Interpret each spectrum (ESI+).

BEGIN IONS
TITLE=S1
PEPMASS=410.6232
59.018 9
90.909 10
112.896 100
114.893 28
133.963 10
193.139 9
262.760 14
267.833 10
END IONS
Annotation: Likely inorganic or metal-containing ion. This scan alone may not settle the call. Confidence 0.78. Elutes at 1250 s. Collision energy 35.

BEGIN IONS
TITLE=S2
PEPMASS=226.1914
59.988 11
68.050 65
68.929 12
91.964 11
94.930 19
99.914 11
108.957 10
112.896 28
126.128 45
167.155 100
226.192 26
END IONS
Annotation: Tentative formulas, best first: C12H24N3O+ (48% of fragment height). Elutes at 1249 s. Collision energy 35.

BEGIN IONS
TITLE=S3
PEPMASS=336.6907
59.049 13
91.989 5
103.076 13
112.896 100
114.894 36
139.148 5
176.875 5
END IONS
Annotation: Likely inorganic or metal-containing ion. Confidence 0.80. Elutes at 1251 s. Collision energy 35.

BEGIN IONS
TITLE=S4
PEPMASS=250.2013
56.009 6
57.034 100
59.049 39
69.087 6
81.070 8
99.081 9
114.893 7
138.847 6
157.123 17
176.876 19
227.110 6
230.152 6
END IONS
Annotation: Tentative composition C12H28NO4+. Confidence 0.67. Elutes at 1251 s. Collision energy 35.
Ranked candidates for C12H24O4 [M+NH4]+: C=CCOCC(C)OCC(C)OCC(C)O (31%); 2-[2-(2-prop-2-enoxypropoxy)propoxy]propan-1-ol, C=CCOC(C)COC(C)COC(C)CO (5%); something else (64%)
Assigned peaks: 157.123: C9H17O2+ (loss of C3H11NO2); 99.081: C6H11O+ (loss of C6H17NO3); 81.070: C6H9+ (loss of C6H19NO4); 59.049: C3H7O+ (loss of C9H21NO3); 57.034: C3H5O+ (loss of C9H23NO3)

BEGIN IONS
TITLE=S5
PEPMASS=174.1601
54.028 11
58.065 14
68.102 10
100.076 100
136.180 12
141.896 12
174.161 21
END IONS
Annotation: Tentative composition C8H20N3O+. Confidence 0.83. Elutes at 1250 s. Collision energy 35.
Ranked candidates for C8H19N3O [M+H]+: N-[2-[2-aminoethyl(methyl)amino]ethyl]-N-methylacetamide, CC(=O)N(C)CCN(C)CCN (11%); something else (89%)
Assigned peaks: 174.161: C8H20N3O+ (precursor); 100.076: C5H10NO+ (loss of C3H10N2); 58.065: C3H8N+ (loss of C5H12N2O)

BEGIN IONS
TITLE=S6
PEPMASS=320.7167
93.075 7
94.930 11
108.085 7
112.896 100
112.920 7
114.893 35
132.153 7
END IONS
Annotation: Likely inorganic or metal-containing ion. This scan alone may not settle the call. Confidence 0.78. Elutes at 1251 s. Collision energy 35.

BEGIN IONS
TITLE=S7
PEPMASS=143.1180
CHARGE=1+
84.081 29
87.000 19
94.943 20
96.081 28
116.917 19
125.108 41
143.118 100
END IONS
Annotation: Ion C7H15N2O+, likely [M+H]+ of C7H14N2O; structure open. Confidence 0.72. Elutes at 1251 s. Collision energy 35.
Assigned peaks: 143.118: C7H15N2O+ (precursor); 125.108: C7H13N2+ (loss of H2O); 96.081: C6H10N+ (loss of CH5NO); 84.081: C5H10N+ (loss of C2H5NO)

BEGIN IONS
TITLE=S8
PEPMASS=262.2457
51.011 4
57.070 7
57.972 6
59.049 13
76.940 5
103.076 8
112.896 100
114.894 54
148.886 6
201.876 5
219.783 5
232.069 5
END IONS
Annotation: The ion is C15H33O3+. What was isolated is the M+1 isotope of that ion. The spectrum may be mixed. Elutes at 1249 s. Collision energy 35.

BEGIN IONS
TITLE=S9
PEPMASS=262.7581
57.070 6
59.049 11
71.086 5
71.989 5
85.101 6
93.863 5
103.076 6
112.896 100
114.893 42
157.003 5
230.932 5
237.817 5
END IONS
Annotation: Likely inorganic or metal-containing ion. This scan alone may not settle the call. Confidence 0.78. Elutes at 1251 s. Collision energy 35.

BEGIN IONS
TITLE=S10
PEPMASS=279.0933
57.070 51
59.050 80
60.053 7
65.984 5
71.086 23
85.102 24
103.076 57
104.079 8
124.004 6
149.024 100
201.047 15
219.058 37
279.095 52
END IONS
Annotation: Tentative composition C18H16OP+. The spectrum may be mixed. Elutes at 1249 s. Collision energy 35.

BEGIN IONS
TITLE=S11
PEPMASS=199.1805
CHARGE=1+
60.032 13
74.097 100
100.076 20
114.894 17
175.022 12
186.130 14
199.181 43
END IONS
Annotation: Tentative composition C11H23N2O+. Class: Organic carbonic acids and derivatives. Confidence 0.52. Elutes at 1251 s. Collision energy 35.
Ranked candidates for C11H22N2O [M+H]+: 3-cyclohexyl-1,1-diethylurea, CCN(CC)C(=O)NC1CCCCC1 (46%); something else (54%)
Assigned peaks: 199.181: C11H23N2O+ (precursor); 100.076: C5H10NO+ (loss of C6H13N); 74.097: C4H12N+ (loss of C7H11NO)

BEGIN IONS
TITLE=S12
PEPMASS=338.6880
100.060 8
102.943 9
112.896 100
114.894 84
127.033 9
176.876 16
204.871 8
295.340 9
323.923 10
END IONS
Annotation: Likely inorganic or metal-containing ion. This scan alone may not settle the call. Confidence 0.78. Elutes at 1249 s. Collision energy 35.

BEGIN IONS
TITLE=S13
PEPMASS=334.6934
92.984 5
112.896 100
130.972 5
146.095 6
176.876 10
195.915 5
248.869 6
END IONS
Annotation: Likely inorganic or metal-containing ion. Confidence 0.65. Elutes at 1249 s. Collision energy 35.

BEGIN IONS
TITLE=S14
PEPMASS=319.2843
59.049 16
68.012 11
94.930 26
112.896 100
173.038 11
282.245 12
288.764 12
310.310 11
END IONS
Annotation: Tentative composition C18H39O4+. Another ion of the same compound would help confirm this. Much of the strong signal is not assigned to this ion. The spectrum may be mixed. Elutes at 1250 s. Collision energy 35.

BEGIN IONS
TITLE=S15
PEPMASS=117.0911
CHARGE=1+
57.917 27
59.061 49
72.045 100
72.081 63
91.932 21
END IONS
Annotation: Ion C6H13O2+, likely [M+H]+ of C6H12O2; structure open. Much of the strong signal is not assigned to this ion. Elutes at 1251 s. Collision energy 35.

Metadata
Organism or sample type: Vibrio cholerae
Mass spectrometer: Thermo Fusion Orbitrap
Run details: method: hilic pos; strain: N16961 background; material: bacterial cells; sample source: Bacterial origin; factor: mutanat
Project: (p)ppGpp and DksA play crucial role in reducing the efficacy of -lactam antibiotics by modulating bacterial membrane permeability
